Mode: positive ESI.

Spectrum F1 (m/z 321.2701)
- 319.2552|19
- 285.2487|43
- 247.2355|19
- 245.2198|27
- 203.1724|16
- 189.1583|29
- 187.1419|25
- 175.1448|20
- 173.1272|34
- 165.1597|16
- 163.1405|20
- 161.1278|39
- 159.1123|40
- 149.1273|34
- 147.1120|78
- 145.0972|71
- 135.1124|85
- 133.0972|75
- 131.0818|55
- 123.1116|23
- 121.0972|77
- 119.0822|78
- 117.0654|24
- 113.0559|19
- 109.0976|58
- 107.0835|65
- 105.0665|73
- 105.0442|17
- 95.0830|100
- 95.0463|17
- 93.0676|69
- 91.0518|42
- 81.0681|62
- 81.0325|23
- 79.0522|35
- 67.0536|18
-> By mass alone: 105.0442 C6H5N2+, 67.0536 C5H7+. No confident formula. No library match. Retention time: 7.7 min.

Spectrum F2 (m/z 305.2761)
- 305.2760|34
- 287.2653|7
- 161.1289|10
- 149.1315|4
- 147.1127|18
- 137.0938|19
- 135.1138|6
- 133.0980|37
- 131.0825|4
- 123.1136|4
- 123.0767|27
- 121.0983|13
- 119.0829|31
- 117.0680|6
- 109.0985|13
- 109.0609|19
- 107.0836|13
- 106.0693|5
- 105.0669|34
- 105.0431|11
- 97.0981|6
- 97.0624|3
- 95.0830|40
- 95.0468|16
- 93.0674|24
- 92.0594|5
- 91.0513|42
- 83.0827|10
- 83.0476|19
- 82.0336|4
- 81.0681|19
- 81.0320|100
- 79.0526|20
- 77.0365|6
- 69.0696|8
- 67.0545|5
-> By mass alone: 69.0696 C5H9+, 67.0545 C5H7+. No confident formula. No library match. Retention time: 9.1 min.

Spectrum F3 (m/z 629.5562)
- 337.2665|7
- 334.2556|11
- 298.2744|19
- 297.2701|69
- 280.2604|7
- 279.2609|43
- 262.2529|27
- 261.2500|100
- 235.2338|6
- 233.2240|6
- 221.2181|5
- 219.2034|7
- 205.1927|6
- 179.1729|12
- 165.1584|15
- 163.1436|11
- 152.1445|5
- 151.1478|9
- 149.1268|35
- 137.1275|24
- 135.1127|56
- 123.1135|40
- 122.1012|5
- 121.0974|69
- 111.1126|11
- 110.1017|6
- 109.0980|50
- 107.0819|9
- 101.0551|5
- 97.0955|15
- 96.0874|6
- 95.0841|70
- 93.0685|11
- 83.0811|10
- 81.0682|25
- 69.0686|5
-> By mass alone: 149.1268 C6H17N2O2+, 95.0841 C7H11+, 93.0685 C7H9+. No confident formula. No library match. Retention time: 7.8 min.

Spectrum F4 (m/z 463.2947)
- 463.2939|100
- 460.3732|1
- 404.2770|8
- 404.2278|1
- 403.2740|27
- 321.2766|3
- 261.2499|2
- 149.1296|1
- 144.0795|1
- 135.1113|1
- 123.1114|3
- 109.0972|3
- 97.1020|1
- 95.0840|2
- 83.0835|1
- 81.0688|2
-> By mass alone: 144.0795 C10H10N+, 135.1113 C5H15N2O2+, 81.0688 C6H9+. No confident formula. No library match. Retention time: 9.5 min.

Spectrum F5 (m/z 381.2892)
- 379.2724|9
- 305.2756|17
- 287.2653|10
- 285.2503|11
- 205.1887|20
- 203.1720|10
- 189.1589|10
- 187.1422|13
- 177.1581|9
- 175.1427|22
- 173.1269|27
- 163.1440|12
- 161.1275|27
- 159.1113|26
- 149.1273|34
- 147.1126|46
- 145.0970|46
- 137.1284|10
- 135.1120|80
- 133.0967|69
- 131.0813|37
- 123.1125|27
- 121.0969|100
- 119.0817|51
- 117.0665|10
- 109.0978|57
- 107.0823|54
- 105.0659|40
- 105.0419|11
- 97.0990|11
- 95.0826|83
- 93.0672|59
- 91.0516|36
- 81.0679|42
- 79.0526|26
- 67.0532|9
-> By mass alone: 149.1273 C6H17N2O2+, 135.1120 C5H15N2O2+, 67.0532 C5H7+. No confident formula. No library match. Retention time: 8.4 min.

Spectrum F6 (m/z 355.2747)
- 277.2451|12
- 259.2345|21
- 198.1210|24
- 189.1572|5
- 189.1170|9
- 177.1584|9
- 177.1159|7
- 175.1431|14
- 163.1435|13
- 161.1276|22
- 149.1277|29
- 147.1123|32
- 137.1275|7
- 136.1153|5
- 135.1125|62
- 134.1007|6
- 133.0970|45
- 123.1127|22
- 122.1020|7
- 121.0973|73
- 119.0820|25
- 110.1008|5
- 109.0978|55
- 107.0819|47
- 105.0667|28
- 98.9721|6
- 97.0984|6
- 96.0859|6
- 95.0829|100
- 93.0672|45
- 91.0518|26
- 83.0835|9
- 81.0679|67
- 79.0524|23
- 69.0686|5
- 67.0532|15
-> By mass alone: 69.0686 C5H9+, 67.0532 C5H7+. No confident formula. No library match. Retention time: 8.0 min.

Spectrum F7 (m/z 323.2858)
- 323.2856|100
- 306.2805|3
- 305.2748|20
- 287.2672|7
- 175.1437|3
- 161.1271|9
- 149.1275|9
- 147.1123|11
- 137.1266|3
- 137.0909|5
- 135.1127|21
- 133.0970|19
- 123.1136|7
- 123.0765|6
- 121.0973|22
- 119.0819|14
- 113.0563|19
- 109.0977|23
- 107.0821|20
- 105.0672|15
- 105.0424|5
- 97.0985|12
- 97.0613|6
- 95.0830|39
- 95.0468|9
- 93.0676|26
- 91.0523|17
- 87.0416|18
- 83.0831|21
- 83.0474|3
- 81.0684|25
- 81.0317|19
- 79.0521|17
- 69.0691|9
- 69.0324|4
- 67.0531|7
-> By mass alone: 69.0691 C5H9+, 67.0531 C5H7+. No confident formula. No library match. Retention time: 8.5 min.

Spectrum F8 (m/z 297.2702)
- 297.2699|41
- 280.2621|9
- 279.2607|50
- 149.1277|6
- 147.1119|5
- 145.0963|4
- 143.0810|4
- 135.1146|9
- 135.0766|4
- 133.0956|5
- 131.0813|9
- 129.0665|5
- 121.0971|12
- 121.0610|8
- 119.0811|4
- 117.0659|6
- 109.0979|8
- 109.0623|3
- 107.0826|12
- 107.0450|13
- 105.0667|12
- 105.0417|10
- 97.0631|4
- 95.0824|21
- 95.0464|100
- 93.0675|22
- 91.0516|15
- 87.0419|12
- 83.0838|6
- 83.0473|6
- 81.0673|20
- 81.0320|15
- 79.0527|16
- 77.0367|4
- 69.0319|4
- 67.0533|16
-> By mass alone: 67.0533 C5H7+. No confident formula. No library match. Retention time: 8.4 min.

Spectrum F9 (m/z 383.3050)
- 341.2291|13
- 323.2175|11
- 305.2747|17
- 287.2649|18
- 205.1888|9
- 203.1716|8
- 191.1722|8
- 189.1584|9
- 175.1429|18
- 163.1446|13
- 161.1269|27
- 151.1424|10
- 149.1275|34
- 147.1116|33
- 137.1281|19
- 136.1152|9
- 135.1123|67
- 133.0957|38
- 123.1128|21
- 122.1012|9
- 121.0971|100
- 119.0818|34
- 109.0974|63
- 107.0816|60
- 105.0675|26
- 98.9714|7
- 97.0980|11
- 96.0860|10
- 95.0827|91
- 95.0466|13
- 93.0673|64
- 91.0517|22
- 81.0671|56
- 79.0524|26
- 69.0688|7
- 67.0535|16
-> By mass alone: 149.1275 C6H17N2O2+, 147.1116 C6H15N2O2+, 133.0957 C5H13N2O2+. No confident formula. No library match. Retention time: 8.4 min.

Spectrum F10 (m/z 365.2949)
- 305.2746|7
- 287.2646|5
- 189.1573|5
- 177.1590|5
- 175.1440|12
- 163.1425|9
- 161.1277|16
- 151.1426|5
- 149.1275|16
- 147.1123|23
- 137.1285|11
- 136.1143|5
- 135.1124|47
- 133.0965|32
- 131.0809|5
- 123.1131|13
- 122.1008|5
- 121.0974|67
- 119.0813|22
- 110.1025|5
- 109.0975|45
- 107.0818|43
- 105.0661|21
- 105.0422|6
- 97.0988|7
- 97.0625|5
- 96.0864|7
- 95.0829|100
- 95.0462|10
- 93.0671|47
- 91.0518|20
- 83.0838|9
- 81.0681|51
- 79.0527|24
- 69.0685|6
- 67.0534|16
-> By mass alone: 163.1425 C7H19N2O2+, 149.1275 C6H17N2O2+, 67.0534 C5H7+. No confident formula. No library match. Retention time: 8.4 min.

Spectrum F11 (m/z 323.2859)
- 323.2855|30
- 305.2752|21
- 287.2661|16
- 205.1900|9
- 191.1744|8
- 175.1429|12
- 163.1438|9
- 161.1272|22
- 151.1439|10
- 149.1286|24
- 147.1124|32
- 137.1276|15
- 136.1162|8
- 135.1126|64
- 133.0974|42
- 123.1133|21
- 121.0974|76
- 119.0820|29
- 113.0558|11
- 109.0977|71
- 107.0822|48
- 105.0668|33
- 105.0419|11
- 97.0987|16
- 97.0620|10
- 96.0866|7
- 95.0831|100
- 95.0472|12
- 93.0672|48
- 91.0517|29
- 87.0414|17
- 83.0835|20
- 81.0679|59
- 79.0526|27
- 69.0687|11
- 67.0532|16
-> By mass alone: 69.0687 C5H9+, 67.0532 C5H7+. No confident formula. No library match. Retention time: 7.9 min.

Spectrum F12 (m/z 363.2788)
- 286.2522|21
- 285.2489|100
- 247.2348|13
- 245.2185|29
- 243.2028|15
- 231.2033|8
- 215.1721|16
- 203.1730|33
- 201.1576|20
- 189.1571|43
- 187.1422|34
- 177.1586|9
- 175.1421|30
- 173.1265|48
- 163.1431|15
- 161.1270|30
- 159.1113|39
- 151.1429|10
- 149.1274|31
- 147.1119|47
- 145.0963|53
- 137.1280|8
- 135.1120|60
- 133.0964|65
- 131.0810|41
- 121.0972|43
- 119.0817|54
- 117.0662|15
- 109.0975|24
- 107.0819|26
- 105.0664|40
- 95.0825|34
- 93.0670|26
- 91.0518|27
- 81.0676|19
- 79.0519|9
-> By mass alone: 145.0963 C6H13N2O2+, 135.1120 C5H15N2O2+, 133.0964 C5H13N2O2+. No confident formula. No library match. Retention time: 8.3 min.

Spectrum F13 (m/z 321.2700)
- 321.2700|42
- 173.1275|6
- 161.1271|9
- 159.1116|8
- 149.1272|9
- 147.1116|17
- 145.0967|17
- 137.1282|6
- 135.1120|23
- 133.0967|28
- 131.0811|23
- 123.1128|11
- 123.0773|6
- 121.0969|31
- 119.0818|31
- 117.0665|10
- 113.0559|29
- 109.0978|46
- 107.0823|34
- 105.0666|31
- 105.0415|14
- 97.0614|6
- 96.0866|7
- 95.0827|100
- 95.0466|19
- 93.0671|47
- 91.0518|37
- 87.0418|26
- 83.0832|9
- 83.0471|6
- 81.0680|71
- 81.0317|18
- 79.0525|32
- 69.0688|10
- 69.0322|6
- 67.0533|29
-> By mass alone: 69.0688 C5H9+, 67.0533 C5H7+. No confident formula. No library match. Retention time: 8.1 min.

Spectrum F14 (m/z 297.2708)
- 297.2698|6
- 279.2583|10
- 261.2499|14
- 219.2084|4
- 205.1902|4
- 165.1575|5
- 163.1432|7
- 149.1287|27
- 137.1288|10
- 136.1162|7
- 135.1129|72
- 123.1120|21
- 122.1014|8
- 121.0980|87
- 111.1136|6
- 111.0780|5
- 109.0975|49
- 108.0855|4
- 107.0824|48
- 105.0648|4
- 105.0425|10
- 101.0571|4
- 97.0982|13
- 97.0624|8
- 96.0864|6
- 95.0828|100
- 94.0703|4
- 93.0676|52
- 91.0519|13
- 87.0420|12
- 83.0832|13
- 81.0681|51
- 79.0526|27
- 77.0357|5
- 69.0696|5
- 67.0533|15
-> By mass alone: 67.0533 C5H7+. No confident formula. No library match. Retention time: 7.7 min.

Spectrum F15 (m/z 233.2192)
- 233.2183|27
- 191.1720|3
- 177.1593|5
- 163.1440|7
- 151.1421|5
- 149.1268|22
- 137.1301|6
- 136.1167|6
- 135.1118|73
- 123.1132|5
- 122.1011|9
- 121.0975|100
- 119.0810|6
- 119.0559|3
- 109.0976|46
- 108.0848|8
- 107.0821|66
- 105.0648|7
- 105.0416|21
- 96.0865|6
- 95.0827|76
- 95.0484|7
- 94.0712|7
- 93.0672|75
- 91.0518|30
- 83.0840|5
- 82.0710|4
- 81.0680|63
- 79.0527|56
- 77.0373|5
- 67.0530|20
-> By mass alone: 149.1268 C6H17N2O2+. No confident formula. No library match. Retention time: 7.7 min.

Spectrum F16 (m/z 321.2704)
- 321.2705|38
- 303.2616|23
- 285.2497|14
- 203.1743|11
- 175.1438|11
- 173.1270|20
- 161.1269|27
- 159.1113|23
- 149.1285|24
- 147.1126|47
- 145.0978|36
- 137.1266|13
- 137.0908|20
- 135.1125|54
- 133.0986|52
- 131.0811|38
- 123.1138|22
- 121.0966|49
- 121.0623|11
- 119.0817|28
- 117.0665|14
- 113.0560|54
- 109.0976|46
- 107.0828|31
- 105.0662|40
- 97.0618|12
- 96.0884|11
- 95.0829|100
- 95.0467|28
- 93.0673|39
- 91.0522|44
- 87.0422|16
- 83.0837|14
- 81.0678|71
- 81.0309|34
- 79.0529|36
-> By mass alone: 79.0529 C6H7+. No confident formula. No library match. Retention time: 8.7 min.

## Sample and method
Source given for the study: food metagenome
Acquired on: maXis
Material: food and beverage
Extract: ethanol
Method: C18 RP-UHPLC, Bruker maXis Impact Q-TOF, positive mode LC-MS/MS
Title: Global Foodomics dataset 3500
